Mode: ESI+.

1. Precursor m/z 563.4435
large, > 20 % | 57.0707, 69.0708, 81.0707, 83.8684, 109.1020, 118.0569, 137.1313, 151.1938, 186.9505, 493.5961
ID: C36H60NaO3+; most likely C36H60O3 as [M+Na]+. No structure assigned. Class: Steroids and steroid derivatives. This scan alone may not settle the call. RT = 20.3 min.
Chance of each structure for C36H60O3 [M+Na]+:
- CC(=O)CCCCCCC(=O)OC1CCC2(C)C(=CCC3C2CCC2(C)C(C(C)CCCC(C)C)CCC32)C1: 0.12
- CC(C)CCCC(C)C1CCC2C3CC=C4CC(OC(=O)CCCCCCCC=O)CCC4(C)C3CCC12C: 0.11
- something else: 0.77

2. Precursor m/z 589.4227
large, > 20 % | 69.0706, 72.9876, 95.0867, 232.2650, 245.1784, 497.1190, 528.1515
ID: Tentative composition C32H62O7P+. This scan alone may not settle the call. RT = 19.7 min

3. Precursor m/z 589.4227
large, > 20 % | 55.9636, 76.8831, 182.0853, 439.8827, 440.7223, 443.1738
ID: Tentative composition C32H62O7P+. This scan alone may not settle the call. Much of the strong signal is not assigned to this ion. RT = 19.9 min

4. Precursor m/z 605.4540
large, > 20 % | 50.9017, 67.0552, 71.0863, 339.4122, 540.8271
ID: A weak lead: PA O-30:1, C33H65O7P, [M+H]+. This scan alone may not settle the call. RT = 19.8 min

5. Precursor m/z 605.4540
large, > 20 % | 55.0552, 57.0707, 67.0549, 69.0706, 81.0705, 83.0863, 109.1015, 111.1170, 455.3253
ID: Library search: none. Formula: undetermined. Low-mass fragments fit 109.1015 C8H13+, 83.0863 C6H11+, 81.0705 C6H9+, 69.0706 C5H9+, 67.0549 C5H7+. RT = 20.3 min

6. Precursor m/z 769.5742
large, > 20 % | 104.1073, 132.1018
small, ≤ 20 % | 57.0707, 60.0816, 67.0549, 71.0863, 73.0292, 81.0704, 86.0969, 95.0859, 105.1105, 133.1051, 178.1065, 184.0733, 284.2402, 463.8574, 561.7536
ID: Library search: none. Formula: undetermined. Low-mass fragments fit 104.1073 C5H14NO+, 86.0969 C5H12N+. RT = 20.4 min

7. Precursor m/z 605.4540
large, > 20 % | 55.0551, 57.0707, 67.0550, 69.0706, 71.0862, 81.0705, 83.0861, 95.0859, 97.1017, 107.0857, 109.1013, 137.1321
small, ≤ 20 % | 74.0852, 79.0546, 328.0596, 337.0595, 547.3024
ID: A weak lead: PA O-30:1, C33H65O7P, [M+H]+. This scan alone may not settle the call. RT = 19.8 min

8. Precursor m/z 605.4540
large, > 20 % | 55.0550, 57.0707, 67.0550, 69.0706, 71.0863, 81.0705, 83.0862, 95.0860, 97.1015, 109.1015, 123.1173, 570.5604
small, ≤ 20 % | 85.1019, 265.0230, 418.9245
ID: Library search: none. Formula: undetermined. Low-mass fragments fit 109.1015 C8H13+, 97.1015 C7H13+, 95.0860 C7H11+, 71.0863 C5H11+, 69.0706 C5H9+. RT = 20.2 min

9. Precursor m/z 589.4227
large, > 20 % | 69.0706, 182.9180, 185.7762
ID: Tentative composition C32H62O7P+. This scan alone may not settle the call. RT = 20.2 min

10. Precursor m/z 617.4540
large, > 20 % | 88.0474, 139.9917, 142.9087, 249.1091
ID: Tentative composition C34H66O7P+. This scan alone may not settle the call. Much of the strong signal is not assigned to this ion. RT = 20.0 min

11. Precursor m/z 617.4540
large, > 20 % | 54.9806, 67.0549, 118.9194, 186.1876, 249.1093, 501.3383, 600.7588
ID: Tentative composition C34H66O7P+. This scan alone may not settle the call. Much of the strong signal is not assigned to this ion. RT = 20.1 min

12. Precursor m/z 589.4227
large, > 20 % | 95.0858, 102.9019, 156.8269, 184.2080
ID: Tentative composition C32H62O7P+. This scan alone may not settle the call. RT = 20.3 min

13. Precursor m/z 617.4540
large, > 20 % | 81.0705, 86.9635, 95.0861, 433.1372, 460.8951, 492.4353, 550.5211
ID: Tentative composition C34H66O7P+. This scan alone may not settle the call. RT = 20.2 min

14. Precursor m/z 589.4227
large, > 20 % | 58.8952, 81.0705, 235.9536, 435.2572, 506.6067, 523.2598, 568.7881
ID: Tentative composition C32H62O7P+. This scan alone may not settle the call. RT = 20.0 min

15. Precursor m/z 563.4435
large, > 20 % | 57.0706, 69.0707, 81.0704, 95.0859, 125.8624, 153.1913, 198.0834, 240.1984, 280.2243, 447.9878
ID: Tentative composition C36H60NaO3+. This scan alone may not settle the call. Much of the strong signal is not assigned to this ion. RT = 20.3 min

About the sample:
Organism: Homo sapiens
Instrument: Q Exactive Plus
Material: blood plasma
Extract: MTBE/methanol
Study: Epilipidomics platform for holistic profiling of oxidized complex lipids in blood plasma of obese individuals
